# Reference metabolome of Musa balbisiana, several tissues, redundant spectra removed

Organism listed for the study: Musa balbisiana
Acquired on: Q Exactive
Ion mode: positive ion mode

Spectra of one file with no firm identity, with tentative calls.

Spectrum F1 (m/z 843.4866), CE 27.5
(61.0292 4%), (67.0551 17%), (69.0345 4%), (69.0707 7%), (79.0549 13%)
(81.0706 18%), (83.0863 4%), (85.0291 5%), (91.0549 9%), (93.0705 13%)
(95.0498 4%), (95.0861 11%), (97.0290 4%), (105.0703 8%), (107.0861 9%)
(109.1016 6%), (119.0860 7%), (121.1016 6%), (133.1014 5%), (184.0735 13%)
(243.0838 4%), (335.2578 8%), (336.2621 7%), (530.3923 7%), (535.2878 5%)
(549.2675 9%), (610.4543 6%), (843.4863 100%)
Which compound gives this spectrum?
Small ions: 133.1014 C10H13+, 121.1016 C9H13+, 119.0860 C9H11+, 109.1016 C8H13+, 107.0861 C8H11+, 105.0703 C8H9+, 97.0290 C5H5O2+, 95.0861 C7H11+, 95.0498 C6H7O+, 93.0705 C7H9+, 91.0549 C7H7+, 85.0291 C4H5O2+, 83.0863 C6H11+, 81.0706 C6H9+, 79.0549 C6H7+. Possible markers: 91.0549 (benzyl or tropylium). No formula scored well. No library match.

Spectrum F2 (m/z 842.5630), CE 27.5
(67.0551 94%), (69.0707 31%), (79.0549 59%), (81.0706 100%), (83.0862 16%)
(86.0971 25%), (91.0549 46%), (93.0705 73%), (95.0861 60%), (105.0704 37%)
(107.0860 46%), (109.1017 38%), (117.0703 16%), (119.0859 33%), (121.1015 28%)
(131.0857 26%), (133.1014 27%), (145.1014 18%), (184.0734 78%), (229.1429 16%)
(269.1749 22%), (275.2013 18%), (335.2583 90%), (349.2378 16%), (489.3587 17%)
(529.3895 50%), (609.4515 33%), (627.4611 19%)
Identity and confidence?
Small ions: 145.1014 C11H13+, 133.1014 C10H13+, 131.0857 C10H11+, 121.1015 C9H13+, 119.0859 C9H11+, 117.0703 C9H9+, 109.1017 C8H13+, 107.0860 C8H11+, 105.0704 C8H9+, 95.0861 C7H11+, 93.0705 C7H9+, 91.0549 C7H7+, 86.0971 C5H12N+, 83.0862 C6H11+, 81.0706 C6H9+, 79.0549 C6H7+. Possible markers: 91.0549 (benzyl or tropylium). No formula scored well. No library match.

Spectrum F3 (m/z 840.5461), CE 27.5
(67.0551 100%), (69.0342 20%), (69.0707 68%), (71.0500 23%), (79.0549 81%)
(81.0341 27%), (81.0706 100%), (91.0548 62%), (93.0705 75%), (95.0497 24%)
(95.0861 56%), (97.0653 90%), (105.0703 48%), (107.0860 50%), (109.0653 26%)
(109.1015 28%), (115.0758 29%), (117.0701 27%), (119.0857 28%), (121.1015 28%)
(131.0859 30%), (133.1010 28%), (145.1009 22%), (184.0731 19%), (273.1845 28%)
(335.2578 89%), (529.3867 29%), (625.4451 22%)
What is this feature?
Small ions: 133.1010 C10H13+, 131.0859 C10H11+, 121.1015 C9H13+, 119.0857 C9H11+, 117.0701 C9H9+, 115.0758 C6H11O2+, 109.1015 C8H13+, 109.0653 C7H9O+, 107.0860 C8H11+, 105.0703 C8H9+, 97.0653 C6H9O+, 95.0861 C7H11+, 95.0497 C6H7O+, 93.0705 C7H9+, 91.0548 C7H7+, 81.0706 C6H9+, 81.0341 C5H5O+, 79.0549 C6H7+, 69.0342 C4H5O+. Possible markers: 91.0548 (benzyl or tropylium). No formula scored well. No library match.

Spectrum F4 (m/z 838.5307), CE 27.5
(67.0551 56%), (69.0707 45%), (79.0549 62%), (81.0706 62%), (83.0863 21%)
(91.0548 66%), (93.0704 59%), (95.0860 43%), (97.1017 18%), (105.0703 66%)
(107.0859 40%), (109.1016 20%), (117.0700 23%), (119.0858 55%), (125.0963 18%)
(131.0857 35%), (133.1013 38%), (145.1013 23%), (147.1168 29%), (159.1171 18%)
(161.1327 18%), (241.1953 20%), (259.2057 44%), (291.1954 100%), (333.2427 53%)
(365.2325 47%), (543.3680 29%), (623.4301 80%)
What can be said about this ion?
Best ion formula, uncertain: C45H76NO13+.
Fragment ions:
  543.3680 C33H51O6+
  365.2325 C21H33O5+
  333.2427 C21H33O3+
  291.1954 C18H27O3+
  259.2057 C18H27O+
  241.1953 C18H25+
  161.1327 C12H17+
  159.1171 C12H15+
  147.1168 C11H15+
  145.1013 C11H13+
  133.1013 C10H13+
  131.0857 C10H11+
  125.0963 C8H13O+
  119.0858 C9H11+
  117.0700 C9H9+
  109.1016 C8H13+
  107.0859 C8H11+
  105.0703 C8H9+
  97.1017 C7H13+
  95.0860 C7H11+
  93.0704 C7H9+
  91.0548 C7H7+
  83.0863 C6H11+
  81.0706 C6H9+
  79.0549 C6H7+
  69.0707 C5H9+
  67.0551 C5H7+

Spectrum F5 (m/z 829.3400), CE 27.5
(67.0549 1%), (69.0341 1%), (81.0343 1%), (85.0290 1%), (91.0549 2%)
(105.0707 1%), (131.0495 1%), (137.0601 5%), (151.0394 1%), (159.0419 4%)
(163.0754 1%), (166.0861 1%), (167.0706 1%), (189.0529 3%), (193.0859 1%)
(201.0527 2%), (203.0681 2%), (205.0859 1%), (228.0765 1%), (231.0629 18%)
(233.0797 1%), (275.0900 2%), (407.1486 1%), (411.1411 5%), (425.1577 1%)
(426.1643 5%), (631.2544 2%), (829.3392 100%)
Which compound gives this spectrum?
Small ions: 105.0707 C8H9+, 91.0549 C7H7+, 85.0290 C4H5O2+. No formula scored well. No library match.

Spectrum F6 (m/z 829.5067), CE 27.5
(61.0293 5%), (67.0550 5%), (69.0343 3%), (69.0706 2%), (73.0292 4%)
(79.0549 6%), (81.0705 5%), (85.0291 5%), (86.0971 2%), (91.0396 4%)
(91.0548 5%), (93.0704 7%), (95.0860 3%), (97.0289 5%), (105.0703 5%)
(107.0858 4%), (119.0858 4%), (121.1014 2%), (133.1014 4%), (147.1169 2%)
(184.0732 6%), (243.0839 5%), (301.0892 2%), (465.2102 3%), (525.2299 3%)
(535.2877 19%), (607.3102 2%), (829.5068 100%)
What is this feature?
Small ions: 147.1169 C11H15+, 133.1014 C10H13+, 121.1014 C9H13+, 119.0858 C9H11+, 107.0858 C8H11+, 105.0703 C8H9+, 97.0289 C5H5O2+, 95.0860 C7H11+, 93.0704 C7H9+, 91.0548 C7H7+, 91.0396 C3H7O3+, 86.0971 C5H12N+, 85.0291 C4H5O2+, 81.0705 C6H9+, 79.0549 C6H7+, 73.0292 C3H5O2+, 69.0706 C5H9+, 69.0343 C4H5O+. Possible markers: 91.0548 (benzyl or tropylium). No formula scored well. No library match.

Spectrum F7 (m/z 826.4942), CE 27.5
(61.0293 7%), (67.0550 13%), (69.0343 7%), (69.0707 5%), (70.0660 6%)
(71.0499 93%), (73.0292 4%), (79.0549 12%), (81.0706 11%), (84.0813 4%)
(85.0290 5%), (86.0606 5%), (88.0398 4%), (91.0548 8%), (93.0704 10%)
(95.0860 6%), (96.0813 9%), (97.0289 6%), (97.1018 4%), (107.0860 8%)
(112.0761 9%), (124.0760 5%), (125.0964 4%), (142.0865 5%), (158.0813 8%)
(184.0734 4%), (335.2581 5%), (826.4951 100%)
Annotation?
Small ions: 158.0813 C7H12NO3+, 142.0865 C7H12NO2+, 112.0761 C6H10NO+, 107.0860 C8H11+, 97.0289 C5H5O2+, 96.0813 C6H10N+, 95.0860 C7H11+, 93.0704 C7H9+, 91.0548 C7H7+, 86.0606 C4H8NO+, 85.0290 C4H5O2+, 81.0706 C6H9+, 79.0549 C6H7+. No formula scored well. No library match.

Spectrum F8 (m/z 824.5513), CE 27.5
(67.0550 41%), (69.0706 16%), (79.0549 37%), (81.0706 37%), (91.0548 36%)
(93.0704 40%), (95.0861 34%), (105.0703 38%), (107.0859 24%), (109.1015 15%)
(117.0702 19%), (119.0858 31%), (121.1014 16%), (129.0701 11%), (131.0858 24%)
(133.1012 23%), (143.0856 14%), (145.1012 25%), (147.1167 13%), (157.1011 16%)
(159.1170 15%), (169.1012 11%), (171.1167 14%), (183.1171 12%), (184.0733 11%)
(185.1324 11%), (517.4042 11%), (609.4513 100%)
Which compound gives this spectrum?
Best ion formula, uncertain: C45H78NO12+.
Fragment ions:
  185.1324 C14H17+
  184.0733 C9H12O4+•
  183.1171 C14H15+
  171.1167 C13H15+
  169.1012 C13H13+
  159.1170 C12H15+
  157.1011 C12H13+
  147.1167 C11H15+
  145.1012 C11H13+
  143.0856 C11H11+
  133.1012 C10H13+
  131.0858 C10H11+
  129.0701 C10H9+
  121.1014 C9H13+
  119.0858 C9H11+
  117.0702 C9H9+
  109.1015 C8H13+
  107.0859 C8H11+
  105.0703 C8H9+
  95.0861 C7H11+
  93.0704 C7H9+
  91.0548 C7H7+
  81.0706 C6H9+
  79.0549 C6H7+
  69.0706 C5H9+
  67.0550 C5H7+

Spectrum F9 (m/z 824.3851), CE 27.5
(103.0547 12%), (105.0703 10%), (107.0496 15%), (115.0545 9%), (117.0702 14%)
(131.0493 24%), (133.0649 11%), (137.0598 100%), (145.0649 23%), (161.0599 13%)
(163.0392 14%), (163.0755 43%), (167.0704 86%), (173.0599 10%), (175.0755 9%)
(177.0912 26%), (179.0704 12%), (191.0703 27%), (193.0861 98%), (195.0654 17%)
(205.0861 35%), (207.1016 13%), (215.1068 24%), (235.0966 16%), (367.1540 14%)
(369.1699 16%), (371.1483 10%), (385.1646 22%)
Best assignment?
Ion C44H58NO14+, likely [M+NH4]+ of C44H54O14; structure open.
Fragment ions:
  385.1646 C22H25O6+
  369.1699 C22H25O5+
  367.1540 C22H23O5+
  235.0966 C13H15O4+
  215.1068 C14H15O2+
  207.1016 C12H15O3+
  205.0861 C12H13O3+
  195.0654 C10H11O4+
  193.0861 C11H13O3+
  191.0703 C11H11O3+
  179.0704 C10H11O3+
  177.0912 C11H13O2+
  175.0755 C11H11O2+
  173.0599 C11H9O2+
  167.0704 C9H11O3+
  163.0755 C10H11O2+
  163.0392 C9H7O3+
  161.0599 C10H9O2+
  145.0649 C10H9O+
  137.0598 C8H9O2+
  133.0649 C9H9O+
  131.0493 C9H7O+
  117.0702 C9H9+
  115.0545 C9H7+
  107.0496 C7H7O+
  105.0703 C8H9+
  103.0547 C8H7+

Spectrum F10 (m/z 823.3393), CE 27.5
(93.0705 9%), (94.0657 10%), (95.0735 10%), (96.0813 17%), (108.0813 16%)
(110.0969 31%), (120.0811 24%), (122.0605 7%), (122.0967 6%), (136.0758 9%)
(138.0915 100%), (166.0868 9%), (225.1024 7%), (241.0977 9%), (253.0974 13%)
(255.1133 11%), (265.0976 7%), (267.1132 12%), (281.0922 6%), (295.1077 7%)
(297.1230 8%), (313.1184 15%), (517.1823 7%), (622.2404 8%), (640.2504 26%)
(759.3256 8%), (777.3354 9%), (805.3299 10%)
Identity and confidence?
Small ions: 166.0868 C9H12NO2+, 138.0915 C8H12NO+, 136.0758 C8H10NO+, 122.0967 C8H12N+, 122.0605 C7H8NO+, 120.0811 C8H10N+, 110.0969 C7H12N+, 108.0813 C7H10N+, 96.0813 C6H10N+, 94.0657 C6H8N+, 93.0705 C7H9+. Possible markers: 120.0811 (phenylalanine immonium). No formula scored well. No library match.

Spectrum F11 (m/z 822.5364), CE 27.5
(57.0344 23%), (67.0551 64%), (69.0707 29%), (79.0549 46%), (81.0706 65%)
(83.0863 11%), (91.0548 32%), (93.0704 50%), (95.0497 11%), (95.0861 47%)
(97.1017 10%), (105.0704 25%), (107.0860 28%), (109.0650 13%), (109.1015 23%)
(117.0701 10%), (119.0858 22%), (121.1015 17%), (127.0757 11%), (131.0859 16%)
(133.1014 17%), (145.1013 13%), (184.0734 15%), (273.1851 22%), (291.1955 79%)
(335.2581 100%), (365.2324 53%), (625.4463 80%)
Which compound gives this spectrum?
Ion C45H76NO12+, likely [M+NH4]+ of C45H72O12; structure open.
Fragment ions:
  625.4463 C39H61O6+
  365.2324 C21H33O5+
  335.2581 C21H35O3+
  291.1955 C18H27O3+
  273.1851 C18H25O2+
  184.0734 C9H12O4+•
  145.1013 C11H13+
  133.1014 C10H13+
  131.0859 C10H11+
  127.0757 C7H11O2+
  121.1015 C9H13+
  119.0858 C9H11+
  117.0701 C9H9+
  109.1015 C8H13+
  109.0650 C7H9O+
  107.0860 C8H11+
  105.0704 C8H9+
  97.1017 C7H13+
  95.0861 C7H11+
  95.0497 C6H7O+
  93.0704 C7H9+
  91.0548 C7H7+
  83.0863 C6H11+
  81.0706 C6H9+
  79.0549 C6H7+
  69.0707 C5H9+
  67.0551 C5H7+
  57.0344 C3H5O+

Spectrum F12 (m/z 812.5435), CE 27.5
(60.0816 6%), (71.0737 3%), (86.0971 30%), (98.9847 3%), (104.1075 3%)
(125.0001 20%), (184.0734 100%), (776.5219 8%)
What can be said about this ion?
Ion C44H79NO10P+, likely [M+H]+ of C44H78NO10P; structure open. Likely class: Glycerophospholipids.
Fragment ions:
  776.5219 C44H75NO8P+ (2 H2O lost)
  184.0734 C5H15NO4P+
  125.0001 C2H6O4P+
  86.0971 C5H12N+
  60.0816 C3H10N+

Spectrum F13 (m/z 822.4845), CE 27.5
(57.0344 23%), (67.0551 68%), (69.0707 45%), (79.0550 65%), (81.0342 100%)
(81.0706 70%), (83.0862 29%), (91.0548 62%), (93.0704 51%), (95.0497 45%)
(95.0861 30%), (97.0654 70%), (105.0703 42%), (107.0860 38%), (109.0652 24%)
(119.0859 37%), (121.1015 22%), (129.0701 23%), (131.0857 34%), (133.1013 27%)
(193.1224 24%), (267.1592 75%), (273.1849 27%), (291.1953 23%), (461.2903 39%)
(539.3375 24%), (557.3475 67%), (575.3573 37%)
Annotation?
Small ions: 133.1013 C10H13+, 131.0857 C10H11+, 129.0701 C10H9+, 121.1015 C9H13+, 119.0859 C9H11+, 109.0652 C7H9O+, 107.0860 C8H11+, 105.0703 C8H9+, 97.0654 C6H9O+, 95.0861 C7H11+, 95.0497 C6H7O+, 93.0704 C7H9+, 91.0548 C7H7+, 83.0862 C6H11+, 81.0706 C6H9+, 81.0342 C5H5O+, 79.0550 C6H7+. Possible markers: 91.0548 (benzyl or tropylium). No formula scored well. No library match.

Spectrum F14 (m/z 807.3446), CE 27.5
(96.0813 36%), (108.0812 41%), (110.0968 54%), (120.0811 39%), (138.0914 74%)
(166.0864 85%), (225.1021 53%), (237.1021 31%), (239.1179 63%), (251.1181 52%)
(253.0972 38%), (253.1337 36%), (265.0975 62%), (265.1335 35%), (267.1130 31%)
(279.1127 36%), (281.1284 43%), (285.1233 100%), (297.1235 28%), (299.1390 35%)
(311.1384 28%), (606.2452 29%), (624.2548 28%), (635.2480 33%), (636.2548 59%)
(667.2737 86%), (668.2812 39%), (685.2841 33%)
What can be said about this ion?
Best ion formula, uncertain: C41H51N4O13+.
Fragment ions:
  685.2841 C34H43N3O12+•
  668.2812 C34H42N3O11+
  667.2737 C34H41N3O11+•
  606.2452 C32H36N3O9+
  299.1390 C17H19N2O3+
  297.1235 C17H17N2O3+
  285.1233 C16H17N2O3+
  281.1284 C17H17N2O2+
  279.1127 C17H15N2O2+
  267.1130 C16H15N2O2+
  265.1335 C17H17N2O+
  265.0975 C16H13N2O2+
  253.1337 C16H17N2O+
  253.0972 C15H13N2O2+
  251.1181 C16H15N2O+
  239.1179 C15H15N2O+
  237.1021 C15H13N2O+
  225.1021 C14H13N2O+
  166.0864 C9H12NO2+
  138.0914 C8H12NO+
  120.0811 C8H10N+
  110.0968 C7H12N+
  108.0812 C7H10N+
  96.0813 C6H10N+

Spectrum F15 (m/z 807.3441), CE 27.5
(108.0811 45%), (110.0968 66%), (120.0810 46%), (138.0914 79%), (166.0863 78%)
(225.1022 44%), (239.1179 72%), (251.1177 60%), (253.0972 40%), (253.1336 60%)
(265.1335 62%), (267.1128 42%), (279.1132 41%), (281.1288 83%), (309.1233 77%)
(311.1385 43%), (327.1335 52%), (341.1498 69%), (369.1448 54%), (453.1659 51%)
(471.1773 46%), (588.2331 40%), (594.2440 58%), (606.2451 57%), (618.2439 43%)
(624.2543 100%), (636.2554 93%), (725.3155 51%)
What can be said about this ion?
Best ion formula, uncertain: C41H51N4O13+.
Fragment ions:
  725.3155 C37H47N3O12+•
  636.2554 C33H38N3O10+
  624.2543 C29H40N2O13+•
  606.2451 C32H36N3O9+
  588.2331 C29H36N2O11+•
  471.1773 C24H27N2O8+
  453.1659 C24H25N2O7+
  369.1448 C20H21N2O5+
  341.1498 C19H21N2O4+
  327.1335 C18H19N2O4+
  309.1233 C18H17N2O3+
  281.1288 C17H17N2O2+
  279.1132 C17H15N2O2+
  267.1128 C16H15N2O2+
  265.1335 C17H17N2O+
  253.1336 C16H17N2O+
  253.0972 C15H13N2O2+
  251.1177 C16H15N2O+
  239.1179 C15H15N2O+
  225.1022 C14H13N2O+
  166.0863 C9H12NO2+
  138.0914 C8H12NO+
  120.0810 C8H10N+
  110.0968 C7H12N+
  108.0811 C7H10N+
